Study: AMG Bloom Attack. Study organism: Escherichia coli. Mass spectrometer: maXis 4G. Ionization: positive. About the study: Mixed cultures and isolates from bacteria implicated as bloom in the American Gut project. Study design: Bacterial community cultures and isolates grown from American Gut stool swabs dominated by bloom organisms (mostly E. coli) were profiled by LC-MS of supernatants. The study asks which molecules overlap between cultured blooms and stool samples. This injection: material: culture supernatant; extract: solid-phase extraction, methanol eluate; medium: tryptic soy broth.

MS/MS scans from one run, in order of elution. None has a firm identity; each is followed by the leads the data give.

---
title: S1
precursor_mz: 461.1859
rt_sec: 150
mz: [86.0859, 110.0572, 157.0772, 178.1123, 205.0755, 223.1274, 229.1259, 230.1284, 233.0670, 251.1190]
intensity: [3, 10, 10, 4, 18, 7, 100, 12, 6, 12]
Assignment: Candidate ion formulas, none certain: C22H29N4O5S+ (90% of fragment height).

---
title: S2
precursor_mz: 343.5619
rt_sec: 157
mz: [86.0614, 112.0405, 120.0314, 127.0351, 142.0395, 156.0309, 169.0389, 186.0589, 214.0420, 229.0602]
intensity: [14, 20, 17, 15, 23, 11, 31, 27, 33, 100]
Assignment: Small ions: 112.0405 C5H6NO2+, 86.0614 C4H8NO+.

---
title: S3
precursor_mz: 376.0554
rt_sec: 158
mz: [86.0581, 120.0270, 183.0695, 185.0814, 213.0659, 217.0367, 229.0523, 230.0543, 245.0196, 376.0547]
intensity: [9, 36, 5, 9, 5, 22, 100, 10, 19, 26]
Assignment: No confident match or formula.

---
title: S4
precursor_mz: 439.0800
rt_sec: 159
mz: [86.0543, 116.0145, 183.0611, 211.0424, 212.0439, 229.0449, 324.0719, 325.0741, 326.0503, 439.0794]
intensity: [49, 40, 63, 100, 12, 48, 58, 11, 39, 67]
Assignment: Candidate ion formulas, none certain: C18H19N2O9S+ (92% of fragment height).

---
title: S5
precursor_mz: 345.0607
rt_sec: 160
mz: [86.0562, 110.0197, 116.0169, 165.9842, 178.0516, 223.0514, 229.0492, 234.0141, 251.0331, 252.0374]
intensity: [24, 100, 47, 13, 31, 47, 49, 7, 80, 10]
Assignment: Unknown.

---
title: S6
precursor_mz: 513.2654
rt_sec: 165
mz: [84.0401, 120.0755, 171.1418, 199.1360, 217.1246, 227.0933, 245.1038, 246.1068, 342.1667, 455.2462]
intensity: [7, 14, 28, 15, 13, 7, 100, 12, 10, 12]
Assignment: Best ion formula, uncertain: C25H38N4NaO6+. Another ion of the same compound would help confirm this.
Peak formulas, by exact mass: 120.0755 C3H10N3O2+; 217.1246 C6H18N4NaO3+; 227.0933 C12H11N4O+; 455.2462 C24H36N2NaO5+ (loss of CH2N2O)

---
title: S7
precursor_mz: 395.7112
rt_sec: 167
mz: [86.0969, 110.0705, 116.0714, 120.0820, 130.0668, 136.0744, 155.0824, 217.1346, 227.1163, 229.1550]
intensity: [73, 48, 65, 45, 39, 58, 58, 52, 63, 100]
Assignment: Small ions: 116.0714 C5H10NO2+, 86.0969 C5H12N+. Often a marker: 86.0969 (leucine or isoleucine immonium); isomers are possible.

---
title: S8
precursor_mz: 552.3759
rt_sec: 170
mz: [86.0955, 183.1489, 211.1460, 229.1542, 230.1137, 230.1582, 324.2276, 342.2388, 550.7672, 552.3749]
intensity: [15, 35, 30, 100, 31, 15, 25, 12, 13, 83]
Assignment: Likely formula C28H49N5O6 ([M+H]+, ion C28H50N5O6+).
Peak formulas, by exact mass: 86.0955 C5H12N+; 183.1489 C10H19N2O+; 211.1460 C16H19+; 229.1542 C11H21N2O3+; 230.1137 C9H16N3O4+; 324.2276 C17H30N3O3+; 552.3749 C28H50N5O6+ precursor
Possible structures for C28H49N5O6 [M+H]+ (probability): 0.11 CC(C)CC(N)C(=O)N1CCCC1C(=O)NC(CC(C)C)C(=O)N1CCCC1C(=O)NC(CC(C)C)C(=O)O; 0.04 CCC(C)C(N)C(=O)N1CCCC1C(=O)NC(C(=O)N1CCCC1C(=O)NC(C(=O)O)C(C)CC)C(C)CC (in silico); 0.85 something else

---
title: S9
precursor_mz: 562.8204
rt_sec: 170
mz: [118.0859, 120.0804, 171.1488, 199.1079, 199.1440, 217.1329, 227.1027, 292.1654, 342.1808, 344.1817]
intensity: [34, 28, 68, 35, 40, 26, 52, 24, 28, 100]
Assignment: Small ions: 118.0859 C5H12NO2+.

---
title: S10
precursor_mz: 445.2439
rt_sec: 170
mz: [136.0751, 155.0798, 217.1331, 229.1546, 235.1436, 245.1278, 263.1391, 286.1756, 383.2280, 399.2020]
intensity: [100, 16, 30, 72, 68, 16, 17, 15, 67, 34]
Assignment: Precursor loses C2H6O to 399.2020.

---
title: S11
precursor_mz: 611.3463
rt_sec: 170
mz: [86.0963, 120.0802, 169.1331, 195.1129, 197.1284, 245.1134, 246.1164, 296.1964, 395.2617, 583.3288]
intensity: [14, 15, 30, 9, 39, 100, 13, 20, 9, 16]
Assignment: Small ions: 86.0963 C5H12N+.

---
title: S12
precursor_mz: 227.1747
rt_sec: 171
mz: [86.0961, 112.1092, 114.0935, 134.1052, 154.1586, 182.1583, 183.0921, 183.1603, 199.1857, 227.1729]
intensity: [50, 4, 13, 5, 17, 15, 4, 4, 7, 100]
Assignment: Likely formula C12H22N2O2 ([M+H]+, ion C12H23N2O2+). Likely class: Carboxylic acids and derivatives. A better scan would help confirm this.
Peak formulas, by exact mass: 86.0961 C5H12N+; 154.1586 C10H20N+ (loss of C2H3NO2); 227.1729 C12H23N2O2+ precursor
Possible structures for C12H22N2O2 [M+H]+ (probability): 0.30 Cyclo(L-leucyl-leucyl), CC(C)CC1NC(=O)C(CC(C)C)NC1=O; 0.09 Cyclo-(Leu-Ile), CCC(C)C1N=C(O)C(CC(C)C)N=C1O; 0.05 cyclo(L-isoleucyl-isoleucyl), CCC(C)C1NC(=O)C(C(C)CC)NC1=O; 0.56 something else

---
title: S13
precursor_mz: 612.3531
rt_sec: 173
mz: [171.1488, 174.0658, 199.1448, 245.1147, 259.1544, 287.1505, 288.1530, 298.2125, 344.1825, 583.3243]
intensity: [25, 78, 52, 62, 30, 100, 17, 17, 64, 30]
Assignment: Unassigned.

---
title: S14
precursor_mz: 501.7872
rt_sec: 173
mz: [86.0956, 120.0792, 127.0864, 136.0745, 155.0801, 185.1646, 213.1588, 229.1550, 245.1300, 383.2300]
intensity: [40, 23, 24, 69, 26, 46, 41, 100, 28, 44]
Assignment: Small ions: 86.0956 C5H12N+. Often a marker: 86.0956 (leucine or isoleucine immonium); isomers are possible.

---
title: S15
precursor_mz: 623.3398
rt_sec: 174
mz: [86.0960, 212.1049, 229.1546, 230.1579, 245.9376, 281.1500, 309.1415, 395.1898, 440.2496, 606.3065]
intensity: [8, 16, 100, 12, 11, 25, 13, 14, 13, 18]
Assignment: Likely formula C29H46N6O9 ([M+H]+, ion C29H47N6O9+).
Peak formulas, by exact mass: 86.0960 C5H12N+; 229.1546 C11H21N2O3+; 606.3065 C29H44N5O9+ (loss of NH3)

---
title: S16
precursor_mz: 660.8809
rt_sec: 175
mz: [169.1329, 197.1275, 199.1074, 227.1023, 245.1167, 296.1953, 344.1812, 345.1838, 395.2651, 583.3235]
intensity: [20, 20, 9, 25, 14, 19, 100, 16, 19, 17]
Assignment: No annotation.

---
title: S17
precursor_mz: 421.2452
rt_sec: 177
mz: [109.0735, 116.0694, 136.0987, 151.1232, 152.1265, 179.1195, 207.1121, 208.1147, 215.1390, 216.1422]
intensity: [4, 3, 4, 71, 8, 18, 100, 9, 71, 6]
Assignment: Likely formula C21H32N4O5 ([M+H]+, ion C21H33N4O5+). Likely class: Carboxylic acids and derivatives.
Peak formulas, by exact mass: 151.1232 C9H15N2+; 207.1121 C11H15N2O2+; 215.1390 C10H19N2O3+

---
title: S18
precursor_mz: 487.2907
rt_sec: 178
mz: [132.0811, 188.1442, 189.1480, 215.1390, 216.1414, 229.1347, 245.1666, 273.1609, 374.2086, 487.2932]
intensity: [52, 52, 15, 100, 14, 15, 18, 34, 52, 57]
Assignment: Likely formula C26H38N4O5 ([M+H]+, ion C26H39N4O5+).
Peak formulas, by exact mass: 132.0811 C9H10N+; 188.1442 C13H18N+; 215.1390 C10H19N2O3+; 229.1347 C14H17N2O+; 245.1666 C15H21N2O+; 273.1609 C16H21N2O2+; 487.2932 C26H39N4O5+ precursor

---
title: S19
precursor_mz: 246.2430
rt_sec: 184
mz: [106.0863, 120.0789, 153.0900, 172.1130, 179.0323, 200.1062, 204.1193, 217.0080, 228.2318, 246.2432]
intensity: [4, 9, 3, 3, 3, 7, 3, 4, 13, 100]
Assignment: Best ion formula, uncertain: C14H32NO2+.

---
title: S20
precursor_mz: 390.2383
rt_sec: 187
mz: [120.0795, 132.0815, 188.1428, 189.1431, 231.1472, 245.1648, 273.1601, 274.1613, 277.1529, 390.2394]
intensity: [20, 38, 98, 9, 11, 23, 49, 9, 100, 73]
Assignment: Best ion formula, uncertain: C21H32N3O4+.
Peak formulas, by exact mass: 120.0795 C8H10N+; 132.0815 C9H10N+; 188.1428 C13H18N+; 231.1472 C14H19N2O+; 245.1648 C15H21N2O+; 273.1601 C16H21N2O2+; 277.1529 C15H21N2O3+; 390.2394 C21H32N3O4+ precursor

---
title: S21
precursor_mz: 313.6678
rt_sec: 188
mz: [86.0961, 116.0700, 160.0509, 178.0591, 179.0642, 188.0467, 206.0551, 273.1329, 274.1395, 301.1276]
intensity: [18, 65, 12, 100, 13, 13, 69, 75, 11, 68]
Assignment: Small ions: 86.0961 C5H12N+. Often a marker: 86.0961 (leucine or isoleucine immonium); isomers are possible.

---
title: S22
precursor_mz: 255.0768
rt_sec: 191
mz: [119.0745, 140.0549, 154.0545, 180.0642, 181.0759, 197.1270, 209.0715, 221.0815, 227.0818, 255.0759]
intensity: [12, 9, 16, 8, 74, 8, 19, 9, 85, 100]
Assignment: Likely formula C14H10N2O3 ([M+H]+, ion C14H11N2O3+).
Peak formulas, by exact mass: 181.0759 C12H9N2+ (loss of C2H2O3); 209.0715 C13H9N2O+ (loss of CH2O2); 227.0818 C13H11N2O2+ (loss of CO); 255.0759 C14H11N2O3+ precursor
Possible structures for C14H10N2O3 [M+H]+ (probability): 0.17 Cc1ccc(O)c2nc3c(C=O)ccc(O)c3nc12; 0.83 something else

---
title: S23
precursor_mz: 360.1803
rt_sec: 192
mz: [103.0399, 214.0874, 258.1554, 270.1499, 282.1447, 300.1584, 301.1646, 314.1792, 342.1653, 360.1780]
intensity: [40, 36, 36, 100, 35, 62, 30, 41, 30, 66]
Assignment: Likely formula C20H25NO5 ([M+H]+, ion C20H26NO5+).
Peak formulas, by exact mass: 103.0399 C4H7O3+; 214.0874 C13H12NO2+; 270.1499 C17H20NO2+ (loss of C3H6O3); 300.1584 C18H22NO3+ (loss of C2H4O2); 360.1780 C20H26NO5+ precursor
Possible structures for C20H25NO5 [M+H]+ (probability): 0.38 CCC(C)C=C(C)C=Cc1cc2c(cn1)C(=O)C(C)(O)C2(O)C(=O)OC; 0.62 something else

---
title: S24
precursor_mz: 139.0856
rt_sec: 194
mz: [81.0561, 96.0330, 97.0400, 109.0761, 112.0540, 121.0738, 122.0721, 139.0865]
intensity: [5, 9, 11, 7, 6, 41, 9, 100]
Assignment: Composition C7H11N2O+; not identified further. A better scan would help confirm this.

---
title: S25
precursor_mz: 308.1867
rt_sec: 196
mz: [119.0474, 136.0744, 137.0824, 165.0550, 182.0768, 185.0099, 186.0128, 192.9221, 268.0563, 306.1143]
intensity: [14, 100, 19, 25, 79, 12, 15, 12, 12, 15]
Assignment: [M+H]+ of C17H25NO4; a weak lead is Tyr-C8:0, CCCCCCCC(=O)NC(Cc1ccc(O)cc1)C(=O)O or something close to it.

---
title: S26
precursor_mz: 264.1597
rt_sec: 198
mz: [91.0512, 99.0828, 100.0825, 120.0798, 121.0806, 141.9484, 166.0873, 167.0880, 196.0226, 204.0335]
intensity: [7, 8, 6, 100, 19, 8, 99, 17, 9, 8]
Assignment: [M+H]+ of C15H21NO3; a weak lead is Phe-C6:0, CCCCCC(=O)NC(Cc1ccccc1)C(=O)O or something close to it. A better scan would help confirm this.
Peak formulas, by exact mass: 120.0798 C8H10N+; 166.0873 C9H12NO2+ (loss of C6H10O)
Possible structures for C15H21NO3 [M+H]+ (probability): 0.38 Phe-C6:0, CCCCCC(=O)NC(Cc1ccccc1)C(=O)O; 0.15 2-(4-methylpentanoylamino)-3-phenylpropanoic acid, CC(C)CCC(=O)NC(Cc1ccccc1)C(=O)O; 0.47 something else

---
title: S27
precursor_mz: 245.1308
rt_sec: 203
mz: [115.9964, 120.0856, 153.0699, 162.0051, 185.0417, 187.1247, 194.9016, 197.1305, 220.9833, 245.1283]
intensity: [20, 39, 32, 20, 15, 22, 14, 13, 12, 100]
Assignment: Best ion formula, uncertain: C14H17N2O2+. A better scan would help confirm this. Some main peaks are unassigned, so the spectrum may be mixed.

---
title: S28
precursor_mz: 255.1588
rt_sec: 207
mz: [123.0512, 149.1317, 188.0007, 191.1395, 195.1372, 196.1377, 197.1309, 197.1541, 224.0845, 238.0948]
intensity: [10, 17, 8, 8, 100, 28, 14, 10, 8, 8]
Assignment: Best ion formula, uncertain: C14H23O4+. A better scan would help confirm this.
Peak formulas, by exact mass: 149.1317 C11H17+; 195.1372 C12H19O2+ (loss of C2H4O2); 197.1541 C12H21O2+ (loss of C2H2O2)

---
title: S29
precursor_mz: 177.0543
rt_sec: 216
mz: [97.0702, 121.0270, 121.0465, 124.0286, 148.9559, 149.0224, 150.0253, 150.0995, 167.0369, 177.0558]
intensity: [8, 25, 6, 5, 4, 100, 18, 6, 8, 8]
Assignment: Composition C10H9O3+; not identified further. A better scan would help confirm this.
Peak formulas, by exact mass: 121.0270 C7H5O2+ (loss of C3H4O); 149.0224 C8H5O3+ (loss of C2H4); 177.0558 C10H9O3+ precursor
Possible structures for C10H10O4 [M+H-H2O]+ (probability): 0.32 Monoethyl phthalate, CCOC(=O)c1ccccc1C(=O)O; 0.68 something else

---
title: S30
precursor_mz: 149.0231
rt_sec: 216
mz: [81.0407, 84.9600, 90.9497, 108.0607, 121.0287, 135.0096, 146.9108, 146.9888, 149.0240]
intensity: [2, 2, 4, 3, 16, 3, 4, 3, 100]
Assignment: Best ion formula, uncertain: C8H5O3+. Possibly formed in the source.
